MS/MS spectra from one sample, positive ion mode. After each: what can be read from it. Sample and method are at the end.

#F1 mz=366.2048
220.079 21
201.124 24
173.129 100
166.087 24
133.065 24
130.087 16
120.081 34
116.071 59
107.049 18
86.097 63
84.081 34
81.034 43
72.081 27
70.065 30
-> [M+H]+ of C18H27N3O5; a weak lead is Leu-Ser-Phe, CC(C)CC(N)C(=O)NC(CO)C(=O)NC(Cc1ccccc1)C(=O)O or something close to it. Likely class: Polypeptides. RT 2.8 min.
Annotated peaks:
- 70.065 C4H8N+
- 72.081 C4H10N+
- 81.034 C5H5O+
- 84.081 C5H10N+
- 86.097 C5H12N+
- 107.049 C7H7O+
- 116.071 C5H10NO2+
- 120.081 C8H10N+
- 130.087 C6H12NO2+
- 133.065 C9H9O+
- 166.087 C9H12NO2+
- 173.129 C8H17N2O2+
- 201.124 C9H17N2O3+

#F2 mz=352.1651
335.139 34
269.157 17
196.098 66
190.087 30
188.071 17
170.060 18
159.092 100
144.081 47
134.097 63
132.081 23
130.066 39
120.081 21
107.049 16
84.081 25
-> [M+H]+ of C20H21N3O3; probably Trp-Phe, NC(Cc1c[nH]c2ccccc12)C(=O)NC(Cc1ccccc1)C(=O)O or a near isomer. RT 3.0 min.
Annotated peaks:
- 84.081 C5H10N+
- 107.049 C7H7O+
- 120.081 C8H10N+
- 130.066 C9H8N+
- 132.081 C9H10N+
- 134.097 C9H12N+
- 144.081 C10H10N+
- 159.092 C10H11N2+
- 170.060 C11H8NO+
- 188.071 C11H10NO2+
- 190.087 C11H12NO2+
- 196.098 C10H14NO3+
- 335.139 C20H19N2O3+ loss of NH3
Candidates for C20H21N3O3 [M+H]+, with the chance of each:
- Trp-Phe, NC(Cc1c[nH]c2ccccc12)C(=O)NC(Cc1ccccc1)C(=O)O, p=0.74
- other, p=0.26

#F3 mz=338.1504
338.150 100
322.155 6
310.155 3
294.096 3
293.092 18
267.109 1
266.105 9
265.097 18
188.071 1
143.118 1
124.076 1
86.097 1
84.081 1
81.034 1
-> Likely Zolpidem carboxylic acid, Cc1ccc2nc(-c3ccc(C(=O)O)cc3)c(CC(=O)N(C)C)n2c1 (C19H19N3O3, [M+H]+). RT 2.8 min.
Annotated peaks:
- 81.034 C5H5O+
- 84.081 C5H10N+
- 86.097 C5H12N+
- 124.076 C7H10NO+
- 188.071 C11H10NO2+
- 265.097 C16H13N2O2+ (piece *Cc1c(-c2ccc(C(=O)O)cc2)nc2ccc(C)cn12)
- 266.105 C16H14N2O2+•
- 293.092 C17H13N2O3+ loss of C2H7N
- 310.155 C18H20N3O2+ loss of CO
- 338.150 C19H20N3O3+ precursor
Candidates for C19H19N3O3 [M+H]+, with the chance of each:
- Zolpidem carboxylic acid, Cc1ccc2nc(-c3ccc(C(=O)O)cc3)c(CC(=O)N(C)C)n2c1, p=0.82
- Cc1ccc(-c2nc3ccc(C(=O)O)cn3c2CC(=O)N(C)C)cc1, p=0.09
- other, p=0.09

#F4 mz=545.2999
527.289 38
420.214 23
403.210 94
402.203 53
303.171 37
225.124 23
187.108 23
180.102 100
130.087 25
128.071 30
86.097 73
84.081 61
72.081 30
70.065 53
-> Precursor loses H2O to 527.289. By mass alone: 130.087 C6H12NO2+, 128.071 C6H10NO2+, 86.097 C5H12N+, 84.081 C5H10N+, 72.081 C4H10N+, 70.065 C4H8N+. Possible markers: 86.097 (leucine or isoleucine immonium), 84.081 (lysine or pipecolate immonium), 70.065 (proline immonium). Formula: undetermined. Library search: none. RT 2.9 min.

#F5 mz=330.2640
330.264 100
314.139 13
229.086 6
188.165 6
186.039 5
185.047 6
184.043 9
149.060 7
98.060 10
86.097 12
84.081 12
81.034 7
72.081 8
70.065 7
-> Tentative composition C18H36NO4+. This spectrum alone may not be enough to confirm it. RT 2.9 min.
Annotated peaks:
- 70.065 C4H8N+
- 72.081 C4H10N+
- 81.034 C5H5O+
- 84.081 C5H10N+
- 86.097 C5H12N+
- 98.060 C5H8NO+
- 149.060 C9H9O2+
- 188.165 C10H22NO2+
- 330.264 C18H36NO4+ precursor

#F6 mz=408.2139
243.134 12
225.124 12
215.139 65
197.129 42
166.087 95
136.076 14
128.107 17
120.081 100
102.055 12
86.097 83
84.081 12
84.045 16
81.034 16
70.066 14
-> [M+H]+ of C20H29N3O6; a weak lead is Glu-Ile-Phe, CCC(C)C(NC(=O)C(N)CCC(=O)O)C(=O)NC(Cc1ccccc1)C(=O)O or something close to it. Likely class: Polypeptides. RT 2.8 min.
Annotated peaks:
- 70.066 C4H8N+
- 81.034 C5H5O+
- 84.045 C4H6NO+
- 84.081 C5H10N+
- 86.097 C5H12N+
- 102.055 C4H8NO2+
- 120.081 C8H10N+
- 128.107 C7H14NO+
- 136.076 C8H10NO+
- 166.087 C9H12NO2+
- 197.129 C10H17N2O2+
- 215.139 C10H19N2O3+
- 225.124 C11H17N2O3+
- 243.134 C11H19N2O4+
Candidates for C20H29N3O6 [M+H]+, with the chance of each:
- Glu-Leu-Phe, CC(C)CC(NC(=O)C(N)CCC(=O)O)C(=O)NC(Cc1ccccc1)C(=O)O, p=0.30
- Glu-Ile-Phe, CCC(C)C(NC(=O)C(N)CCC(=O)O)C(=O)NC(Cc1ccccc1)C(=O)O, p=0.28
- other, p=0.42

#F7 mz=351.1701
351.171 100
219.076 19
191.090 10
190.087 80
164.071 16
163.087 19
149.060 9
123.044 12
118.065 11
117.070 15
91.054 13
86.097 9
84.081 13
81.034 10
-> C21H23N2O3+; most likely C21H22N2O3 as [M+H]+. No structure assigned. RT 3.0 min.
Annotated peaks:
- 81.034 C5H5O+
- 84.081 C5H10N+
- 86.097 C5H12N+
- 91.054 C7H7+
- 117.070 C9H9+
- 118.065 C8H8N+
- 123.044 C7H7O2+
- 149.060 C9H9O2+
- 163.087 C9H11N2O+
- 164.071 C9H10NO2+
- 190.087 C11H12NO2+
- 219.076 C11H11N2O3+
- 351.171 C21H23N2O3+ precursor

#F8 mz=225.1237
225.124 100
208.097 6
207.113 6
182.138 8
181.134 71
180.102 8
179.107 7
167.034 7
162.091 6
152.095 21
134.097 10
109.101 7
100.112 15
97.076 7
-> Ion formula C11H17N2O3+; adduct and structure open. A better scan would help confirm this. RT 2.9 min.
Annotated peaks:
- 97.076 C5H9N2+
- 100.112 C6H14N+
- 109.101 C8H13+
- 134.097 C9H12N+ loss of C2H5NO3
- 152.095 C8H12N2O+•
- 162.091 C10H12NO+ loss of CH5NO2
- 180.102 C10H14NO2+ loss of CH3NO
- 181.134 C10H17N2O+ loss of CO2
- 207.113 C11H15N2O2+ loss of H2O
- 208.097 C11H14NO3+ loss of NH3
- 225.124 C11H17N2O3+ precursor

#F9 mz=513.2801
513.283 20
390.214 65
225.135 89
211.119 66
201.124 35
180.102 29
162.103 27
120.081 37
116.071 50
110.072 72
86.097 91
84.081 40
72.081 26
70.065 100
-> By mass alone: 162.103 C9H12N3+, 120.081 C8H10N+, 116.071 C5H10NO2+, 110.072 C5H8N3+, 86.097 C5H12N+, 84.081 C5H10N+, 72.081 C4H10N+, 70.065 C4H8N+. Possible markers: 120.081 (phenylalanine immonium), 110.072 (histidine immonium), 86.097 (leucine or isoleucine immonium). Formula: undetermined. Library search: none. RT 2.9 min.

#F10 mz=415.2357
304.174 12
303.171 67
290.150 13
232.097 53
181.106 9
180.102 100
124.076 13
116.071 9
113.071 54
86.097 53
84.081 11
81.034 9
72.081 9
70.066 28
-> C22H31N4O4+; most likely C22H30N4O4 as [M+H]+. No structure assigned. A better scan would help confirm this. RT 3.0 min.
Annotated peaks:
- 70.066 C4H8N+
- 72.081 C4H10N+
- 81.034 C5H5O+
- 84.081 C5H10N+
- 86.097 C5H12N+
- 113.071 C5H9N2O+
- 116.071 C5H10NO2+
- 124.076 C7H10NO+
- 180.102 C10H14NO2+
- 232.097 C13H14NO3+
- 290.150 C15H20N3O3+
- 303.171 C17H23N2O3+
Candidates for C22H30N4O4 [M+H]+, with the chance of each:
- CCC(C)C(NC(=O)C1CCCN1)C(=O)NC(Cc1c[nH]c2ccccc12)C(=O)O, p=0.25
- CC(C)CC(NC(=O)C1CCCN1)C(=O)NC(Cc1c[nH]c2ccccc12)C(=O)O, p=0.10
- other, p=0.65

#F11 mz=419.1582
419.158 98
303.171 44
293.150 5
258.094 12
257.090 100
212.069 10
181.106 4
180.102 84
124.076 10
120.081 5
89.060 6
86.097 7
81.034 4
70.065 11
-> [M+Na]+ of C22H24N2O5; probably Benazeprilat, O=C(O)CN1C(=O)C(NC(CCc2ccccc2)C(=O)O)CCc2ccccc21 or a near isomer. RT 3.0 min.
Annotated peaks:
- 70.065 C4H8N+
- 81.034 C5H5O+
- 86.097 C5H12N+
- 120.081 C8H10N+
- 124.076 C7H10NO+
- 180.102 C10H14NO2+
- 212.069 C11H11NNaO2+
- 257.090 C12H14N2NaO3+
- 293.150 C15H21N2O4+
- 419.158 C22H24N2NaO5+ precursor
Candidates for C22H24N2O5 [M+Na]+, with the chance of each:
- Benazeprilat, O=C(O)CN1C(=O)C(NC(CCc2ccccc2)C(=O)O)CCc2ccccc21, p=0.80
- other, p=0.20

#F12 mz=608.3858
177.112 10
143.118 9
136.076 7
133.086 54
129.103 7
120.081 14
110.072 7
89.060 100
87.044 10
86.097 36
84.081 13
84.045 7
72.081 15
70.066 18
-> Tentative composition C26H58NO14+. RT 2.8 min.
Annotated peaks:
- 87.044 C4H7O2+
- 89.060 C4H9O2+
- 133.086 C6H13O3+
- 177.112 C8H17O4+

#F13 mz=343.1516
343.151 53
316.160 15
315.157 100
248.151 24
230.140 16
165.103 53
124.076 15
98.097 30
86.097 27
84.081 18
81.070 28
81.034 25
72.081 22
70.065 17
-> Tentative composition C16H19N6O3+. RT 2.9 min.
Annotated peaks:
- 70.065 C4H8N+
- 72.081 C4H10N+
- 81.034 C5H5O+
- 81.070 C6H9+
- 84.081 C5H10N+
- 86.097 C5H12N+
- 98.097 C6H12N+
- 124.076 C7H10NO+
- 165.103 C9H13N2O+
- 230.140 C12H16N5+
- 315.157 C15H19N6O2+ loss of CO
- 343.151 C16H19N6O3+ precursor

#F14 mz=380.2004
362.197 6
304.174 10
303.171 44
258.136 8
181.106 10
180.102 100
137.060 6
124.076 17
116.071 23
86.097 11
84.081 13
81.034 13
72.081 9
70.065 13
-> By mass alone: 124.076 C7H10NO+, 116.071 C5H10NO2+, 86.097 C5H12N+, 84.081 C5H10N+, 81.034 C5H5O+, 72.081 C4H10N+, 70.065 C4H8N+. Formula candidates: C19H30N3O3S+ (score 0.46, explains 92%). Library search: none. RT 3.0 min.

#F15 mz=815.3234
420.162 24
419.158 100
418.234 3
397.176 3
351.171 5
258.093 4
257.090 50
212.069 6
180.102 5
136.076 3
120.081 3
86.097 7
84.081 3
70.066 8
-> [2M+Na]+ of C22H24N2O5; a weak lead is Benazeprilat, O=C(O)CN1C(=O)C(NC(CCc2ccccc2)C(=O)O)CCc2ccccc21 or something close to it. This ion alone may not settle the call. RT 3.0 min.
Annotated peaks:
- 70.066 C4H8N+
- 86.097 C5H12N+
- 180.102 C10H14NO2+
- 212.069 C11H11NNaO2+
- 257.090 C12H14N2NaO3+

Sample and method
Organism or sample type: Homo sapiens
Instrument: Q Exactive
Preparation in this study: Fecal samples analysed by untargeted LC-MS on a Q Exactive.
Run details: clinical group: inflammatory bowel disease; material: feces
Project: IBD Stool Samples Metabolomics
Accession: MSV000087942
